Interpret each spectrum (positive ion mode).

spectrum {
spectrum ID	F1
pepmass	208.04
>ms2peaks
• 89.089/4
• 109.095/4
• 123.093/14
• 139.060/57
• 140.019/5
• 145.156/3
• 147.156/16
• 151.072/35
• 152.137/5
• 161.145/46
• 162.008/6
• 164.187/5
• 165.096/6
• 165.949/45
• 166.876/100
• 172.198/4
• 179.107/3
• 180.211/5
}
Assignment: Likely inorganic or metal-containing ion. A better scan would help confirm this. Observed at 15.0 min.

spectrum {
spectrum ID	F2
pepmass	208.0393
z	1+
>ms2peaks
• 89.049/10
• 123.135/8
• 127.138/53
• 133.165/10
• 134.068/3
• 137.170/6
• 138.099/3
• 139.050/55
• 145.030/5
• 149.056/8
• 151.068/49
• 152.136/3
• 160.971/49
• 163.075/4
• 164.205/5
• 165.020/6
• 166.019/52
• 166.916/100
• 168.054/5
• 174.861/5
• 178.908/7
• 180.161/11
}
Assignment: Likely inorganic or metal-containing ion. A better scan would help confirm this. Observed at 15.0 min.

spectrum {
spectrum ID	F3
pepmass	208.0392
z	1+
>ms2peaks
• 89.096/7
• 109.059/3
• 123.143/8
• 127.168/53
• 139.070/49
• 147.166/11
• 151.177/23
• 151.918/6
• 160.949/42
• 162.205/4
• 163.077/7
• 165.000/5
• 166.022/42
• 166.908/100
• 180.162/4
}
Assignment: Likely inorganic or metal-containing ion. A better scan would help confirm this. Observed at 15.0 min.

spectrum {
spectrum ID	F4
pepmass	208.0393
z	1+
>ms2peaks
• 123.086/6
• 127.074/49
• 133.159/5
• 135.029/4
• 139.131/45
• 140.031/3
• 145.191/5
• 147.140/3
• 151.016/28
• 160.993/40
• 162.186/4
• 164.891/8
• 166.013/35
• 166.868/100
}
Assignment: Likely inorganic or metal-containing ion. A better scan would help confirm this. Observed at 15.0 min.

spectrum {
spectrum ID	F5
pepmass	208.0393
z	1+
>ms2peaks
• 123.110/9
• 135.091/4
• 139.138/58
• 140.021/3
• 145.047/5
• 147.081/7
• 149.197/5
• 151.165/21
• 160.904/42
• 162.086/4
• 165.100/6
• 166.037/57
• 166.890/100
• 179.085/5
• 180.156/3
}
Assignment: Likely inorganic or metal-containing ion. A better scan would help confirm this. Observed at 15.0 min.

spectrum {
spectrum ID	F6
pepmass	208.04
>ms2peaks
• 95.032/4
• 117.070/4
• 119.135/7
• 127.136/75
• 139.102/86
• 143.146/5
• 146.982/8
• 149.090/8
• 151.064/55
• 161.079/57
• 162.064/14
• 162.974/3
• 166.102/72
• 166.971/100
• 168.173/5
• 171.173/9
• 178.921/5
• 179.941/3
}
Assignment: Likely inorganic or metal-containing ion. A better scan would help confirm this. Observed at 15.1 min.

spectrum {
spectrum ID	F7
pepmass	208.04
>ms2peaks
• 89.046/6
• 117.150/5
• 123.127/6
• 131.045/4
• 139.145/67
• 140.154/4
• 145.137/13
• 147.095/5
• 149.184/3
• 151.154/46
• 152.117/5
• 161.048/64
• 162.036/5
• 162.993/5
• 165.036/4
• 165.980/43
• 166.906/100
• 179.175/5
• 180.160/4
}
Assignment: Likely inorganic or metal-containing ion. A better scan would help confirm this. Observed at 15.1 min.

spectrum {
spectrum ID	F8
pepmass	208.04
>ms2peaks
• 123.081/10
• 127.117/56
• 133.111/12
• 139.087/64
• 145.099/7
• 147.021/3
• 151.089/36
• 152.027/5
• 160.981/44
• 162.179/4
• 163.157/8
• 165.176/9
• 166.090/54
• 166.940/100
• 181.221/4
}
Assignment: Likely inorganic or metal-containing ion. A better scan would help confirm this. Observed at 15.1 min.

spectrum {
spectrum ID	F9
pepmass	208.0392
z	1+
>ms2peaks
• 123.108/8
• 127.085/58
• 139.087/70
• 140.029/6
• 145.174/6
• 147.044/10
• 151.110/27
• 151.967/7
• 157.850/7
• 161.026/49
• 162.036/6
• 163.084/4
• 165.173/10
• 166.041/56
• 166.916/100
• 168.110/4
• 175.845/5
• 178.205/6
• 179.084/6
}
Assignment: Likely inorganic or metal-containing ion. A better scan would help confirm this. Observed at 15.1 min.

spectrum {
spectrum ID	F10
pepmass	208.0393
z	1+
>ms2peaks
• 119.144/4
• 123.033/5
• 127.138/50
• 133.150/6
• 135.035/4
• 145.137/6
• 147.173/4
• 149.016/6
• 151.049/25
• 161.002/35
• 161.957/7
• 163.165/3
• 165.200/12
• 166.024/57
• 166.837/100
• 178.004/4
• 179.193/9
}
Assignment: Likely inorganic or metal-containing ion. A better scan would help confirm this. Observed at 15.2 min.

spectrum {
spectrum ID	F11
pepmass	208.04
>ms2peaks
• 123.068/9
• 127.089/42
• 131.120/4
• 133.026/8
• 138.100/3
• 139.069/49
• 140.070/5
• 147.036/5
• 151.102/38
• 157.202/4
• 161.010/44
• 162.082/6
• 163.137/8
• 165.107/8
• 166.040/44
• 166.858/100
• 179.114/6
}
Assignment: Likely inorganic or metal-containing ion. A better scan would help confirm this. Observed at 15.2 min.

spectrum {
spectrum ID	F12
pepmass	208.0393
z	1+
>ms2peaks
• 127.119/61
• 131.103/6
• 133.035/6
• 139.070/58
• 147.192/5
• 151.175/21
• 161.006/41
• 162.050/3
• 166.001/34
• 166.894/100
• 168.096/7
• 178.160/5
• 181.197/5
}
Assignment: Likely inorganic or metal-containing ion. A better scan would help confirm this. Observed at 15.2 min.

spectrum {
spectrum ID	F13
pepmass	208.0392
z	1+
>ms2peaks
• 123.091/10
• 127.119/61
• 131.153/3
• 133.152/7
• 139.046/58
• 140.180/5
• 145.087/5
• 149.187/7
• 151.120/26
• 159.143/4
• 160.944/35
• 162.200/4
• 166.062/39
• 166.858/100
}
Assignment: Likely inorganic or metal-containing ion. A better scan would help confirm this. Observed at 15.2 min.

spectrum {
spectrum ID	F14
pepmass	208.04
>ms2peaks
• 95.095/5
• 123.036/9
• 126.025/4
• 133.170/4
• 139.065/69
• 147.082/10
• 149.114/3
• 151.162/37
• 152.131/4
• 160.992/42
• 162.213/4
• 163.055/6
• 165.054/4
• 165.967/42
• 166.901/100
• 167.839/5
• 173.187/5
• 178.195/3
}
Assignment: Likely inorganic or metal-containing ion. A better scan would help confirm this. Observed at 15.2 min.

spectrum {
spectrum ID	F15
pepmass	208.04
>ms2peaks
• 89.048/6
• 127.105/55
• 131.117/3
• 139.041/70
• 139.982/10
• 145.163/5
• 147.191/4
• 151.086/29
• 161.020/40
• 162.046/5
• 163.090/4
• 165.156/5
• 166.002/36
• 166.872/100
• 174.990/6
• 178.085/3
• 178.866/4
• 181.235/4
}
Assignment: Likely inorganic or metal-containing ion. A better scan would help confirm this. Observed at 15.3 min.

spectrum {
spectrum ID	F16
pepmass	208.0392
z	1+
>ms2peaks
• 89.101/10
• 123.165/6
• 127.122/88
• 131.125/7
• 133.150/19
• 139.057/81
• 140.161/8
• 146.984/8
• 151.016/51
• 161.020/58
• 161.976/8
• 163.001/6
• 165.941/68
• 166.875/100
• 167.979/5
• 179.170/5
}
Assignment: Likely inorganic or metal-containing ion. A better scan would help confirm this. Observed at 15.3 min.

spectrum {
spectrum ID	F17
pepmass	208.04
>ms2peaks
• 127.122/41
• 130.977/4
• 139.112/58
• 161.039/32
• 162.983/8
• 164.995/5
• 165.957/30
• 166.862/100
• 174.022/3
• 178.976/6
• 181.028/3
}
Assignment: Likely inorganic or metal-containing ion. A better scan would help confirm this. Observed at 15.3 min.

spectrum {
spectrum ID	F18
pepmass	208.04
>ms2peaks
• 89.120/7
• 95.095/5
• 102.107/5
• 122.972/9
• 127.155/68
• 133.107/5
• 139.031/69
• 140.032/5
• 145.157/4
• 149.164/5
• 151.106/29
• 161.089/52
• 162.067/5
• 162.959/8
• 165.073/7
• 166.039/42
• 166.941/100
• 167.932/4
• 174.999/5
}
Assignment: Likely inorganic or metal-containing ion. A better scan would help confirm this. Observed at 15.3 min.

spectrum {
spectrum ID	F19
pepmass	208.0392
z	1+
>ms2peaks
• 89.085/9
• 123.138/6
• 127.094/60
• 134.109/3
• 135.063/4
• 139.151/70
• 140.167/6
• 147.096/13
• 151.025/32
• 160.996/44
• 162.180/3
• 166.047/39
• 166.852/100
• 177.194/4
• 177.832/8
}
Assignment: Likely inorganic or metal-containing ion. A better scan would help confirm this. Observed at 15.3 min.

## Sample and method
Organism or sample type: Thalassiosira pseudonana
Mass spectrometer: Thermo Scientific LTQ FT Ultra
Sample metadata: extract: 90:10 water:acetonitrile; method: reverse phase LC, LTQ FT Ultra, ESI positive
Project: MetaboLights MTBLS144 - GNPS Dissolved organic matter produced by Thalassiosira pseudonana
Tags: Thalassiosira pseudonana
